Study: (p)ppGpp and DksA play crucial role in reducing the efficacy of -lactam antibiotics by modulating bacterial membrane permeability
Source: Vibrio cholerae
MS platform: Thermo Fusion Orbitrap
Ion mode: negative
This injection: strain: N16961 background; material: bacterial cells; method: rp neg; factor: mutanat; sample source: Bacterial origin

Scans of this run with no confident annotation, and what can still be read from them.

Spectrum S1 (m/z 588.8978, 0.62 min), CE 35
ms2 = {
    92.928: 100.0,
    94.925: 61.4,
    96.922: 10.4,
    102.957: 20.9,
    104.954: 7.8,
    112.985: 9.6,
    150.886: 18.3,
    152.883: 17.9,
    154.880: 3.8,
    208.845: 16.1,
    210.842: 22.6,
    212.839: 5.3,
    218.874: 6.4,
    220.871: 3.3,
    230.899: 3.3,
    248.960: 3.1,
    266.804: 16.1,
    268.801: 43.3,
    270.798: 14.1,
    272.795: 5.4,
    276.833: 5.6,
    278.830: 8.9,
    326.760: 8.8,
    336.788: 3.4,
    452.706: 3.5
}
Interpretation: Likely inorganic or metal-containing ion. The spectrum may be mixed.

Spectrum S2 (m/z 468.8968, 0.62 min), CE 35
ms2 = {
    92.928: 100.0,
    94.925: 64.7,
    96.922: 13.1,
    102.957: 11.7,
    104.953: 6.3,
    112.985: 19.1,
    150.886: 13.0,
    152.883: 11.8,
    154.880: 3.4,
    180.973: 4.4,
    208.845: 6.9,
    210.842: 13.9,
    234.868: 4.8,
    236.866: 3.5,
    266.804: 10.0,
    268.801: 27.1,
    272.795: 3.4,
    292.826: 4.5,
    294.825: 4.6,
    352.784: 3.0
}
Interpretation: Likely inorganic or metal-containing ion. The spectrum may be mixed.

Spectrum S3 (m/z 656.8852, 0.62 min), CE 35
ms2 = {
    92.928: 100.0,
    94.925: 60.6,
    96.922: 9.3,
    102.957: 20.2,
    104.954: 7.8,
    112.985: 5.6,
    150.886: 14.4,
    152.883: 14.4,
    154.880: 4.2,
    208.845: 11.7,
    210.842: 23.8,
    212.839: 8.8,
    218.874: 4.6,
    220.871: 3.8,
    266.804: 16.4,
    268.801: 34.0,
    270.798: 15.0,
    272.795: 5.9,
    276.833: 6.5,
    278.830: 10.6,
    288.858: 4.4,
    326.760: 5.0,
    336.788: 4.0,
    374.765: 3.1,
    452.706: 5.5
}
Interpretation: Likely inorganic or metal-containing ion. The spectrum may be mixed.

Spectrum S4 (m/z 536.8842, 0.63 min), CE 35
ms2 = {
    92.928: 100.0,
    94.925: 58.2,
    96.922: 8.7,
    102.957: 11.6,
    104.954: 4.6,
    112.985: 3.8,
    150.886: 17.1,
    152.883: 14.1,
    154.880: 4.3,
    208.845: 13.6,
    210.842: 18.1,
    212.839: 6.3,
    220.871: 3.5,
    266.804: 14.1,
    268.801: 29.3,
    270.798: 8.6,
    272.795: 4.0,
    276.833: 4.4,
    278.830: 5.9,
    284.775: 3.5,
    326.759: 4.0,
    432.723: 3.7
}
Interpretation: Likely inorganic or metal-containing ion. The spectrum may be mixed.

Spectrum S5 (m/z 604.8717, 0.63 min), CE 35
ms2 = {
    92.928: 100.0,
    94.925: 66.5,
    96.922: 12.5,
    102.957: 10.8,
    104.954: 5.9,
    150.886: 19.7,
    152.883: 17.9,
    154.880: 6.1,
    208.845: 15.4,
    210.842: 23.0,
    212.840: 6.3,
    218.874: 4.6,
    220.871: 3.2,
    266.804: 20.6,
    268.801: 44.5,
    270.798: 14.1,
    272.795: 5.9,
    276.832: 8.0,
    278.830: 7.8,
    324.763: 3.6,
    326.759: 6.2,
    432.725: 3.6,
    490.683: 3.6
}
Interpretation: Likely inorganic or metal-containing ion. The spectrum may be mixed.

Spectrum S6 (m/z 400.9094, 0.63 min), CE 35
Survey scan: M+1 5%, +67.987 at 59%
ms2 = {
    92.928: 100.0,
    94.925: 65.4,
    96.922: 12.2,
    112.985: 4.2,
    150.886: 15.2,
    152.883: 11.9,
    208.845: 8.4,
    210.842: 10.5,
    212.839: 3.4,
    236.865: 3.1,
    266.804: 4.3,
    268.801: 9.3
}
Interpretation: Likely inorganic or metal-containing ion.

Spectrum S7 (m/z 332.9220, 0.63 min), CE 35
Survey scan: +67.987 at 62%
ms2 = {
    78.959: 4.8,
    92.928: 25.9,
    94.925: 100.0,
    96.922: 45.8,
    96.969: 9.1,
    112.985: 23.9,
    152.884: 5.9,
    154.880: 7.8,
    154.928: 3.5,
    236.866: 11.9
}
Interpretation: Likely inorganic or metal-containing ion.

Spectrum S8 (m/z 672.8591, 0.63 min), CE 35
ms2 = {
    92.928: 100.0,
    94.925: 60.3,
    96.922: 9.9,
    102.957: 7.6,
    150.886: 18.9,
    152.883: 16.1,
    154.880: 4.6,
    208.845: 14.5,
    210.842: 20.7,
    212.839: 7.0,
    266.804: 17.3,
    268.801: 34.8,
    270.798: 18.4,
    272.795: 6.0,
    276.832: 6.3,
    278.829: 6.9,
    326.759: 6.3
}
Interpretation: Likely inorganic or metal-containing ion. The spectrum may be mixed.

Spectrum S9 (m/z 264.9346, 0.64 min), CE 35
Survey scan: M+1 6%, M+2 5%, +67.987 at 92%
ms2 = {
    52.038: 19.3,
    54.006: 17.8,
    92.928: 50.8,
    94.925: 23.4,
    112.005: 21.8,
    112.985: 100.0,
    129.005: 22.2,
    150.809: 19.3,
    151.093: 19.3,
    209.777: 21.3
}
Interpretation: Likely inorganic or metal-containing ion. A better scan would help confirm this.

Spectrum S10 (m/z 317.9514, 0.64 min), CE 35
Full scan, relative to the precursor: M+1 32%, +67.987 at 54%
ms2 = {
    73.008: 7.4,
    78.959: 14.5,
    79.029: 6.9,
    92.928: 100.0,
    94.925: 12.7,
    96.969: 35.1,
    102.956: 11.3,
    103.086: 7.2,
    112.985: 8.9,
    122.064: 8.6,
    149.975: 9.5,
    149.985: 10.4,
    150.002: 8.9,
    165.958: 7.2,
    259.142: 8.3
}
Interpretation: Likely inorganic or metal-containing ion.

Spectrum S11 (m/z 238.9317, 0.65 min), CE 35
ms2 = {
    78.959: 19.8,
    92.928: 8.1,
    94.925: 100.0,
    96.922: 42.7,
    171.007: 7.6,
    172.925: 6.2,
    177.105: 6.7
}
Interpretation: Likely inorganic or metal-containing ion. The spectrum may be mixed.

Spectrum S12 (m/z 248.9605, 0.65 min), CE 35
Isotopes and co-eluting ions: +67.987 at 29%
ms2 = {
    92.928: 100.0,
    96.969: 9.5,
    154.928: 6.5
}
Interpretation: Likely inorganic or metal-containing ion.

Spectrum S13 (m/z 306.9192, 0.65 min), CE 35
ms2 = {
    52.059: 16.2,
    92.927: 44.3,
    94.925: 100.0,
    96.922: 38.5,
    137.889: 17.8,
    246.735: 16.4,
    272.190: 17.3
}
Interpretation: Likely inorganic or metal-containing ion. A better scan would help confirm this. The spectrum may be mixed.

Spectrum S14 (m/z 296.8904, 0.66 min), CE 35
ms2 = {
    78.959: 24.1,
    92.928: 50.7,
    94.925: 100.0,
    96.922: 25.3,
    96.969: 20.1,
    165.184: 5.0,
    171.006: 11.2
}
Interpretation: Likely inorganic or metal-containing ion. The spectrum may be mixed.

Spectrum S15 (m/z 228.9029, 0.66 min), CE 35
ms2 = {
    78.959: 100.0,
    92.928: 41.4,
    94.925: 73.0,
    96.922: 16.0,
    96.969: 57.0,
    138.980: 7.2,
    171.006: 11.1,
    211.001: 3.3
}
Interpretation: Likely inorganic or metal-containing ion. The spectrum may be mixed.

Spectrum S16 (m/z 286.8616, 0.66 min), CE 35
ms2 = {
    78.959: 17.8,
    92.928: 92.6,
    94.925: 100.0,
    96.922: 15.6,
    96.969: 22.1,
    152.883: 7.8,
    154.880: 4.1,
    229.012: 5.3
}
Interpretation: Likely inorganic or metal-containing ion. The spectrum may be mixed.

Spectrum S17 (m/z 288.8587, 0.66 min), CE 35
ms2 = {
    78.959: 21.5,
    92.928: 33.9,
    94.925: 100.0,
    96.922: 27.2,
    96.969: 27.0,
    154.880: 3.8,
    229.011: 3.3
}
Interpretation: Likely inorganic or metal-containing ion. The spectrum may be mixed.

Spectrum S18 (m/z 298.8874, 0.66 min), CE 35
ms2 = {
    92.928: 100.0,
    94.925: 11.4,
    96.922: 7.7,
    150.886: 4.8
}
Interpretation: Likely inorganic or metal-containing ion. The spectrum may be mixed.

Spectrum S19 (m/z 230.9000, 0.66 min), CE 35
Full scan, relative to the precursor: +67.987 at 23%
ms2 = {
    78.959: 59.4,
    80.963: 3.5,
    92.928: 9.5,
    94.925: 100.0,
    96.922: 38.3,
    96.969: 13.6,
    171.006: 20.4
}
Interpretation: Likely inorganic or metal-containing ion.
